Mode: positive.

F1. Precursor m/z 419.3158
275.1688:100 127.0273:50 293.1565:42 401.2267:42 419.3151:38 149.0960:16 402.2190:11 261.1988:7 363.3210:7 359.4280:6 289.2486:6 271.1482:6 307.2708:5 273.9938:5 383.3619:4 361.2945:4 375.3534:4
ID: Ion formula probably C26H43O4+. This scan alone may not settle the call. Much of the strong signal is not assigned to this ion. Retention 85.4 min.

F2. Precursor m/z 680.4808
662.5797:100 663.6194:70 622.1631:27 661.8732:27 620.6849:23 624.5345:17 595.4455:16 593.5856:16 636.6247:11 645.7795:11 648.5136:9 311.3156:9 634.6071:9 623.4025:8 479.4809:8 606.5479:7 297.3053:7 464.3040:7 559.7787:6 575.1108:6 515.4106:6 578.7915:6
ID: Ion formula probably C42H67NO4P+. Another ion of the same compound would help confirm this. Retention 85.4 min.

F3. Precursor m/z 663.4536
495.2648:100[C30H40O4P+ (C12H24 lost)] 551.3278:78[C34H48O4P+ (C8H16 lost)] 607.3902:24[C38H56O4P+ (C4H8 lost)] 439.2027:12[C26H32O4P+]
ID: [M+H]+ of C42H63O4P; probably Tris(2,4-di-tert-butylphenyl)phosphate, CC(C)(C)c1ccc(OP(=O)(Oc2ccc(C(C)(C)C)cc2C(C)(C)C)Oc2ccc(C(C)(C)C)cc2C(C)(C)C)c(C(C)(C)C)c1 or a near isomer. Likely class: Organic phosphoric acids and derivatives. Retention 85.4 min.
Ranked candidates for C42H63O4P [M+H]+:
Tris(2,4-di-tert-butylphenyl)phosphate, CC(C)(C)c1ccc(OP(=O)(Oc2ccc(C(C)(C)C)cc2C(C)(C)C)Oc2ccc(C(C)(C)C)cc2C(C)(C)C)c(C(C)(C)C)c1 0.49
tris(3,5-ditert-butylphenyl) phosphate, CC(C)(C)c1cc(OP(=O)(Oc2cc(C(C)(C)C)cc(C(C)(C)C)c2)Oc2cc(C(C)(C)C)cc(C(C)(C)C)c2)cc(C(C)(C)C)c1 0.04
not listed 0.47

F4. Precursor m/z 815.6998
184.0014:100[C3H7NO6P+] 797.8217:61 755.9249:16 757.7665:7 741.6885:5[C46H94O4P+ (CH2N2O2 lost)] 798.8788:5 630.6724:5 714.1498:4
ID: Ion formula probably C47H96N2O6P+. This scan alone may not settle the call. Retention 85.6 min.

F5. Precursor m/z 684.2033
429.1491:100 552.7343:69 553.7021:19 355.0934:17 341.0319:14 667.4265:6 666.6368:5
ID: Likely siloxane background ion. This scan alone may not settle the call. Retention 85.6 min.

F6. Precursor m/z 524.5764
506.5678:100[C35H72N+ (H2O lost)] 507.4979:78 464.4534:12 465.2994:8 481.4427:6 453.2882:6 437.4253:6 516.1429:6 482.4296:6 479.4313:6
ID: Ion formula probably C35H74NO+. Retention 85.7 min.
Ranked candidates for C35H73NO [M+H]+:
N-heptadecyl-N-octadecylhydroxylamine, CCCCCCCCCCCCCCCCCCN(O)CCCCCCCCCCCCCCCCC 0.13
18-(heptadecylamino)octadecan-7-ol, CCCCCCCCCCCCCCCCCNCCCCCCCCCCCC(O)CCCCCC 0.05
not listed 0.82

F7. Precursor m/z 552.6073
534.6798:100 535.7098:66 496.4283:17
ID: Ion formula probably C37H78NO+. Retention 85.7 min.

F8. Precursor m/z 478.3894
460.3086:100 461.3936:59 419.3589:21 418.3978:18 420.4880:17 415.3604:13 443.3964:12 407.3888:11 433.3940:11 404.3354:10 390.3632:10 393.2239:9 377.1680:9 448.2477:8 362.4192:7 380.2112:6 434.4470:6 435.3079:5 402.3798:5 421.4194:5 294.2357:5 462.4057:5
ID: Ion formula probably C29H52NO4+. Much of the strong signal is not assigned to this ion. Retention 85.7 min.

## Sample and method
Organism or sample type: Homo sapiens
Mass spectrometer: LTQ Orbitrap Velos
Method: lipidomics LC-MS/MS, HSST3 column, positive mode
Time: 48 h
Treatment: icMERS-CoV infection
Material: primary lung fibroblasts
Project: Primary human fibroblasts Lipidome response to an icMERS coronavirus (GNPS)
